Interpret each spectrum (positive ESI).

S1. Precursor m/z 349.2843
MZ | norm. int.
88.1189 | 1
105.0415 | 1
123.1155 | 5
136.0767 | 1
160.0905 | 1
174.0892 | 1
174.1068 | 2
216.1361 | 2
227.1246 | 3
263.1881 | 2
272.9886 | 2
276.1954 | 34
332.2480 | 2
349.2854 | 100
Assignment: Ion C21H37N2O2+, likely [M+H]+ of C21H36N2O2; structure open. A better scan would help confirm this. RT = 0.9 min.
Peak assignments: 276.1954 C17H26NO2+ (C4H11N lost); 349.2854 C21H37N2O2+ precursor

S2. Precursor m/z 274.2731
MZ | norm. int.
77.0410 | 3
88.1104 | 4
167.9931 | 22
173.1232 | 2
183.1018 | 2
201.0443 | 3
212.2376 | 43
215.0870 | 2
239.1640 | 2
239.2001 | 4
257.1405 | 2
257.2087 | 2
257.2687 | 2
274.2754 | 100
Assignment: Tentative composition C16H36NO2+. RT = 0.8 min.
Peak assignments: 212.2376 C14H30N+ (C2H6O2 lost); 274.2754 C16H36NO2+ precursor

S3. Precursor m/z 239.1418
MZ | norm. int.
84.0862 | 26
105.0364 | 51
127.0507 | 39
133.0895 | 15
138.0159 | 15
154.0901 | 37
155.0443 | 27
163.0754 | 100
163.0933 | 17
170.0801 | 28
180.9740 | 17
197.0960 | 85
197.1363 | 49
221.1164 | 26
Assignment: Neutral losses: C3H6 to 197.0960. RT = 0.9 min

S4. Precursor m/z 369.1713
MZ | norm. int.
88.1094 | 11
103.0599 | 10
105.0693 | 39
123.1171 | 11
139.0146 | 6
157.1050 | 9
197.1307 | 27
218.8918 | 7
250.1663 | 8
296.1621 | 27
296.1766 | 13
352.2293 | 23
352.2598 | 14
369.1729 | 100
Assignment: Tentative composition C22H25O5+. Another ion of the same compound would help confirm this. RT = 0.5 min

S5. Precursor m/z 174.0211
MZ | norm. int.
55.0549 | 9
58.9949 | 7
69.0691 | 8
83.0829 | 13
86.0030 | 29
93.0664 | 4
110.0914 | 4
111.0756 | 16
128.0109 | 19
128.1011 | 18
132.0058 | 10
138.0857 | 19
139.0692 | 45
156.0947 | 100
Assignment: By mass alone: 55.0549 C4H7+. RT = 0.4 min

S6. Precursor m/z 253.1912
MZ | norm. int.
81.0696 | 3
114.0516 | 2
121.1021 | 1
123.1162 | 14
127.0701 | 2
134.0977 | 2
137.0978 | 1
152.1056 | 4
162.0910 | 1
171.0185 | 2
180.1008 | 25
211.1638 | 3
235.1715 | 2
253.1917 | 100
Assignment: By mass alone: 134.0977 C9H12N+, 121.1021 C9H13+, 81.0696 C6H9+. RT = 0.4 min

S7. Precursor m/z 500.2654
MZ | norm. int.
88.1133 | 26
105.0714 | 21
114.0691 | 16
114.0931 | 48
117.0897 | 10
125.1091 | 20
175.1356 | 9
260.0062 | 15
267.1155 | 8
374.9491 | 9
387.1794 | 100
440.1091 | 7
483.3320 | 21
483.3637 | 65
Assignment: By mass alone: 88.1133 C5H14N+. RT = 0.5 min

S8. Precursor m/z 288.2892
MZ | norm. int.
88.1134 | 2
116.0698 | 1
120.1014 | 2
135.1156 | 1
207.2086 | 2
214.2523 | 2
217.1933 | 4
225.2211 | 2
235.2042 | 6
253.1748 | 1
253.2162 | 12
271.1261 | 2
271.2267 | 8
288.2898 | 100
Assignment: By mass alone: 120.1014 C5H14NO2+. RT = 0.8 min

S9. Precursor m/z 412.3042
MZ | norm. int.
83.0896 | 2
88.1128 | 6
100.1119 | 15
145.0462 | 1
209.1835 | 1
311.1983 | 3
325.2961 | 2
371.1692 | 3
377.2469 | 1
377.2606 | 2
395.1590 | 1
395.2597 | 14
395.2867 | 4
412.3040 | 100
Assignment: By mass alone: 100.1119 C6H14N+, 88.1128 C5H14N+. RT = 0.8 min

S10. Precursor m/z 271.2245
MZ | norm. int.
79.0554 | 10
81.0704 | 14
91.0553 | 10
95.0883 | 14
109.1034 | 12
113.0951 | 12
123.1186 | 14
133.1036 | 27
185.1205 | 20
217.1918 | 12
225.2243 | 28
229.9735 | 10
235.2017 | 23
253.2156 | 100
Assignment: Neutral losses: H2O to 253.2156. Ranked ion formulas (unconfirmed): C16H31O3+ (score 0.80, explains 29%). Assuming C16H31O3+: assigned ions: 253.2156 C16H29O2+, 91.0553 C7H7+, 81.0704 C6H9+, 79.0554 C6H7+. RT = 0.7 min

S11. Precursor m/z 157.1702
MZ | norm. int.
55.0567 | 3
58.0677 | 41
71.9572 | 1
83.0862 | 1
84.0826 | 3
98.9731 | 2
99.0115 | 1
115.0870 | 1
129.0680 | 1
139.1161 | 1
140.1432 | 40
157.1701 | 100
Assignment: Tentative composition C9H21N2+. A better scan would help confirm this. RT = 0.5 min

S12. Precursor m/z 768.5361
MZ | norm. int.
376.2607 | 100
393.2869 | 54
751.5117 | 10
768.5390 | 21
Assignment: Ion C42H70N7O6+, likely [2M+NH4]+ of C21H33N3O3; structure open. Another ion of the same compound would help confirm this. RT = 0.7 min.
Peak assignments: 376.2607 C21H34N3O3+; 393.2869 C21H37N4O3+; 751.5117 C42H67N6O6+ (NH3 lost); 768.5390 C42H70N7O6+ precursor

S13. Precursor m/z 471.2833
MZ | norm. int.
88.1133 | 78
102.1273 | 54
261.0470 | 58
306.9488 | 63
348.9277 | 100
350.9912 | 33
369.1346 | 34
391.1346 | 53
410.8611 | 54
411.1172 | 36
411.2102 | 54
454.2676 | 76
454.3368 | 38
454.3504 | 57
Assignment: By mass alone: 102.1273 C6H16N+, 88.1133 C5H14N+. RT = 0.9 min

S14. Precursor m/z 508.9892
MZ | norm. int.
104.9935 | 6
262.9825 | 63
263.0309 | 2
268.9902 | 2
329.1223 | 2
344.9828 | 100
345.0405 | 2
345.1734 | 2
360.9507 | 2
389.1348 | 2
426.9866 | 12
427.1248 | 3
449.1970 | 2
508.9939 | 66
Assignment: Likely inorganic or metal-containing ion. RT = 0.4 min

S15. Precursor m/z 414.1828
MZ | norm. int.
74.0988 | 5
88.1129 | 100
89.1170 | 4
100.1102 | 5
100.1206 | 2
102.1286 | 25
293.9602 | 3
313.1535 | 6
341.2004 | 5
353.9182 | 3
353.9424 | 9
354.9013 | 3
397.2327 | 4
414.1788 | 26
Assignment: By mass alone: 102.1286 C6H16N+, 88.1129 C5H14N+. Ranked ion formulas (unconfirmed): C22H28N3O3S+ (score 0.16, explains 44%). RT = 0.2 min

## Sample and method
Species: Mus musculus
Genotype: db/db
Material: sciatic nerve
Enos background: +/+
Health: diabetic
Study: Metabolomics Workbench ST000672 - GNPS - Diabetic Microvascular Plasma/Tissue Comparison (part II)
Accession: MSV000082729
